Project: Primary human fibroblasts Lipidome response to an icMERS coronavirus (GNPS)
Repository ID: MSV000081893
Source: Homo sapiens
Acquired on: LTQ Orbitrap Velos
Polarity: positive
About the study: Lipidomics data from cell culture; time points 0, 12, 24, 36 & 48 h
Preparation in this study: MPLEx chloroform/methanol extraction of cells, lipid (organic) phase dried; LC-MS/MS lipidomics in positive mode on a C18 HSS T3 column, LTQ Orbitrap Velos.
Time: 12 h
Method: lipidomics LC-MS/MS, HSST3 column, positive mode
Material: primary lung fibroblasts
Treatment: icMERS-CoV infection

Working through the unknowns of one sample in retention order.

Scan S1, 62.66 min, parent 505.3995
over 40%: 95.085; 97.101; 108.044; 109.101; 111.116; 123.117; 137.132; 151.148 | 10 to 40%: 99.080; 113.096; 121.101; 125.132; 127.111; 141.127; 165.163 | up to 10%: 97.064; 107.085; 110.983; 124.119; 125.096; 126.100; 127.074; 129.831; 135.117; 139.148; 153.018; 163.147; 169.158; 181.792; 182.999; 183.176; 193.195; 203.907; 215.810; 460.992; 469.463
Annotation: Formula candidates: C30H53N2O4+ (score 0.60, explains 100%); C35H53O2+ (score 0.13, explains 93%). The first would be C30H52N2O4 as [M+H]+. Assuming C30H53N2O4+: peaks explained: 123.117 C9H15+, 109.101 C8H13+. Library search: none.

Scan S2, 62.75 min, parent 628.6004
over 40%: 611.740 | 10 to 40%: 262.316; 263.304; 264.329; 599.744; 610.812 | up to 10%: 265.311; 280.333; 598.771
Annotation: Ion formula C42H78NO2+; adduct and structure open. This scan alone may not settle the call. Some main peaks are unassigned, so the spectrum may be mixed.

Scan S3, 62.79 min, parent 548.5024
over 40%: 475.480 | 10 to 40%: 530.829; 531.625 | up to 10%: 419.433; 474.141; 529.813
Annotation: Reads as inorganic or metal-containing ion.

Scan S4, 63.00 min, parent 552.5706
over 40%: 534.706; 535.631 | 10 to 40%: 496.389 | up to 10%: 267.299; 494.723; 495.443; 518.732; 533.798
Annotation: Tentative composition C36H74NO2+.

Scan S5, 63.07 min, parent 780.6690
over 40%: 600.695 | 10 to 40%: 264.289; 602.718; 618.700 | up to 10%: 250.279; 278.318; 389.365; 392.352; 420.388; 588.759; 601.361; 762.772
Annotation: Ion formula C47H90NO7+; adduct and structure open. This scan alone may not settle the call. Some main peaks are unassigned, so the spectrum may be mixed.

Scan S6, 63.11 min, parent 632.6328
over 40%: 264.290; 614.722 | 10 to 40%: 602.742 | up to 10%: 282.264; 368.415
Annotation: Ion formula C42H82NO2+; adduct and structure open. This scan alone may not settle the call. Some main peaks are unassigned, so the spectrum may be mixed.

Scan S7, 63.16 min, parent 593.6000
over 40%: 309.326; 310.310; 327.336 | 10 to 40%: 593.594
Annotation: Tentatively CCCCCCCCCCCCCCCCCC(=O)NCCNC(=O)CCCCCCCCCCCCCCCCC or a related isomer (C38H76N2O2, [M+H]+). Likely class: Fatty Acyls.
Possible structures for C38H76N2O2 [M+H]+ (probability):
- CCCCCCCCCCCCCCCCCC(=O)NCCNC(=O)CCCCCCCCCCCCCCCCC (0.44)
- something else (0.56)

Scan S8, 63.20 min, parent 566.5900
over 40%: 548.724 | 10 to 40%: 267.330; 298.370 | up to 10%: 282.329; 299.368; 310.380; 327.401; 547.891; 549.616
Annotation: Reads as inorganic or metal-containing ion.
